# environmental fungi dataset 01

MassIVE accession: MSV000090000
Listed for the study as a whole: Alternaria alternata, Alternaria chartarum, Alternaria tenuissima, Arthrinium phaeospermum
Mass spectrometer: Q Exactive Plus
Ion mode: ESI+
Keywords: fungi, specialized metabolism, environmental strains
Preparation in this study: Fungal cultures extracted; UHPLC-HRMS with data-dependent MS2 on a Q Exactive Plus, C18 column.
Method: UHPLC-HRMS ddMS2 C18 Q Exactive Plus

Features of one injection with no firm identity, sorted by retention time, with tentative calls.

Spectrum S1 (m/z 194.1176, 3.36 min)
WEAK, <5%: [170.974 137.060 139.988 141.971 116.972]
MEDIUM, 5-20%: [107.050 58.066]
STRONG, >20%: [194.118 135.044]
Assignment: Fragments with one fitting formula: 137.060 C8H9O2+, 107.050 C7H7O+.

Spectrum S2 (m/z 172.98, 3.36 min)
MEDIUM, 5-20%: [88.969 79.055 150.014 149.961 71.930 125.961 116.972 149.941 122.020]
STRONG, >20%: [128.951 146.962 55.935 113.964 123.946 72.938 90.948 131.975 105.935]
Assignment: Reads as inorganic or metal-containing ion.

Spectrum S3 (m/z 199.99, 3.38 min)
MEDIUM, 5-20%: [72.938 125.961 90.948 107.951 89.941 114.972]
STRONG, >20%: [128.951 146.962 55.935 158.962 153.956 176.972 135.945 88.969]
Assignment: Reads as inorganic or metal-containing ion.

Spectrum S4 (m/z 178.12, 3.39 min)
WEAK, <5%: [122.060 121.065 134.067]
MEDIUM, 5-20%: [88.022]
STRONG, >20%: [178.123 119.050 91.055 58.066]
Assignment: No annotation.

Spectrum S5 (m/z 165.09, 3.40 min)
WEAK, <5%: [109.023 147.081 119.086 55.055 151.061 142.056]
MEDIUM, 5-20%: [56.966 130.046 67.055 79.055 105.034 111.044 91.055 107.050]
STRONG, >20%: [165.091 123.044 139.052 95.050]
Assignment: Fragments with one fitting formula: 147.081 C10H11O+, 123.044 C7H7O2+, 119.086 C9H11+, 111.044 C6H7O2+, 107.050 C7H7O+, 95.050 C6H7O+, 91.055 C7H7+.

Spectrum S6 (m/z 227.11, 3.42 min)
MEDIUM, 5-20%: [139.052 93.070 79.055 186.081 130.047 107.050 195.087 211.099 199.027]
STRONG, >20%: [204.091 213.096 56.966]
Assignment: Fragments with one fitting formula: 107.050 C7H7O+, 93.070 C7H9+, 79.055 C6H7+.

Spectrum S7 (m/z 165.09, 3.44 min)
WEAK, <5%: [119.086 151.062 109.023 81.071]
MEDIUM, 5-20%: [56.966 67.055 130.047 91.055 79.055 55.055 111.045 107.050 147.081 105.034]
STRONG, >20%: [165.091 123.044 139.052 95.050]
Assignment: Fragments with one fitting formula: 123.044 C7H7O2+, 119.086 C9H11+, 111.045 C6H7O2+, 107.050 C7H7O+, 91.055 C7H7+.

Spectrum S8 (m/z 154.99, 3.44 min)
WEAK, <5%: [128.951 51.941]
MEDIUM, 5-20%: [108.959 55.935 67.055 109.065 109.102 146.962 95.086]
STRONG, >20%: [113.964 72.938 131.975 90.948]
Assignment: Reads as inorganic or metal-containing ion.

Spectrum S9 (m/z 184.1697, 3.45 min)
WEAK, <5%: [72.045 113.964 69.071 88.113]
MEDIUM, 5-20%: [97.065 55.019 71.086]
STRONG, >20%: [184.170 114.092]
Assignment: Fragments with one fitting formula: 114.092 C6H12NO+, 97.065 C6H9O+, 88.113 C5H14N+.

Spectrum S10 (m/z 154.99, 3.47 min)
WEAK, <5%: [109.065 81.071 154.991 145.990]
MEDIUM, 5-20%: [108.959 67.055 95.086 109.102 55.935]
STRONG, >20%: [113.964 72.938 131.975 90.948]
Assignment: Reads as inorganic or metal-containing ion.

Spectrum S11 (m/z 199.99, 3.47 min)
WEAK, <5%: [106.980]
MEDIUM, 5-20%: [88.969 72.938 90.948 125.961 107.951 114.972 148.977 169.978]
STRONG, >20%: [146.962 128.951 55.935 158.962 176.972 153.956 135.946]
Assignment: Reads as inorganic or metal-containing ion.

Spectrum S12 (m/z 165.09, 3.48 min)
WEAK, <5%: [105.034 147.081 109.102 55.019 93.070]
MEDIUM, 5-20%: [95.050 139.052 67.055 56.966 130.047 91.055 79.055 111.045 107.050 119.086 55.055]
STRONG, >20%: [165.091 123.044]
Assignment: Fragments with one fitting formula: 123.044 C7H7O2+, 119.086 C9H11+, 111.045 C6H7O2+, 109.102 C8H13+, 107.050 C7H7O+, 95.050 C6H7O+, 93.070 C7H9+.

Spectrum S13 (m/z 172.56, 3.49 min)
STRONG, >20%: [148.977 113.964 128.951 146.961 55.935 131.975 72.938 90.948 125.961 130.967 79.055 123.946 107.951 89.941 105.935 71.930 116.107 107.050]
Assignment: Reads as inorganic or metal-containing ion.

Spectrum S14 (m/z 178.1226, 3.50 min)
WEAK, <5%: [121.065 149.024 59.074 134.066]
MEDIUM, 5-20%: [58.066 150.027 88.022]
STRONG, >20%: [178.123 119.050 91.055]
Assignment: Fragments with one fitting formula: 121.065 C8H9O+, 91.055 C7H7+.

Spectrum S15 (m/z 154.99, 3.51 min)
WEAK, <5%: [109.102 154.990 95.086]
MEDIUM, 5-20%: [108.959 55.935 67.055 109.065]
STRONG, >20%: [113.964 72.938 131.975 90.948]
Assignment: Reads as inorganic or metal-containing ion.

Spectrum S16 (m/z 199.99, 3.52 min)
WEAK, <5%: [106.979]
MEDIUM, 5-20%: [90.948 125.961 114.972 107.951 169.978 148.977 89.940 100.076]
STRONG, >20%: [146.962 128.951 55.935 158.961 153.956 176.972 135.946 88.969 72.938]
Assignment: Reads as inorganic or metal-containing ion.

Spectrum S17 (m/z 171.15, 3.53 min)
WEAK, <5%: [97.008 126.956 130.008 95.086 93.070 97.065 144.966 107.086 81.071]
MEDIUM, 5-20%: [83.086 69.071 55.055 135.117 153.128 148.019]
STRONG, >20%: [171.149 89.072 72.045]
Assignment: Fragments with one fitting formula: 97.065 C6H9O+, 95.086 C7H11+.

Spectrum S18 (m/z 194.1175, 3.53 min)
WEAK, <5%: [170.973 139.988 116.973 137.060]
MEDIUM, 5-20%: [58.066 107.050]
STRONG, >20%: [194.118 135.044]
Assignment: Fragments with one fitting formula: 107.050 C7H7O+.

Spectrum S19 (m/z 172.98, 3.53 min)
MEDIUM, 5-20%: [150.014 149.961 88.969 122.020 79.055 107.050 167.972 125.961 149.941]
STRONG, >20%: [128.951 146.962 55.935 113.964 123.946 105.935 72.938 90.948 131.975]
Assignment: Reads as inorganic or metal-containing ion.

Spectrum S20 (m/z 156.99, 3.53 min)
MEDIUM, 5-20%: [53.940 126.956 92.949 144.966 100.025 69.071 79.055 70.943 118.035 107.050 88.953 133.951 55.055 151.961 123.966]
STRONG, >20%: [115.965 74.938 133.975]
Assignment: Reads as inorganic or metal-containing ion.

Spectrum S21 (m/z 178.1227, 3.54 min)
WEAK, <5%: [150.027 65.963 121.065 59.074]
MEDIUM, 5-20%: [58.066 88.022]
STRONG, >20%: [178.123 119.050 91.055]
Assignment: Fragments with one fitting formula: 121.065 C8H9O+, 91.055 C7H7+.

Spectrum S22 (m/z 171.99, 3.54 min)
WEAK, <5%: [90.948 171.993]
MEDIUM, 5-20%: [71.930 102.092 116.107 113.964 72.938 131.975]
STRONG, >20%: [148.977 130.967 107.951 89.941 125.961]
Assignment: Reads as inorganic or metal-containing ion.

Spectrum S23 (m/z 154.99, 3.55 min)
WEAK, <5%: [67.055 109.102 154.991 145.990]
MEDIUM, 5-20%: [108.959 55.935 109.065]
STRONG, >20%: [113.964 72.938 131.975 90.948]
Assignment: Reads as inorganic or metal-containing ion.

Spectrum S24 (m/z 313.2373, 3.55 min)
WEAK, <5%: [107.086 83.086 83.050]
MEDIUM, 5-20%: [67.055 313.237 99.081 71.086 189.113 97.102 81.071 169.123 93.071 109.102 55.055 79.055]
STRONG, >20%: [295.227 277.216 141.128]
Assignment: Fragments with one fitting formula: 169.123 C10H17O2+, 141.128 C9H17O+, 99.081 C6H11O+, 93.071 C7H9+, 79.055 C6H7+.

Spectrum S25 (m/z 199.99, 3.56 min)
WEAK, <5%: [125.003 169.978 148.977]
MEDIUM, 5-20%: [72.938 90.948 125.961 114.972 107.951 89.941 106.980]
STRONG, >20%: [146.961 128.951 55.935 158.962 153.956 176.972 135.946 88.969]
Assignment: Reads as inorganic or metal-containing ion.
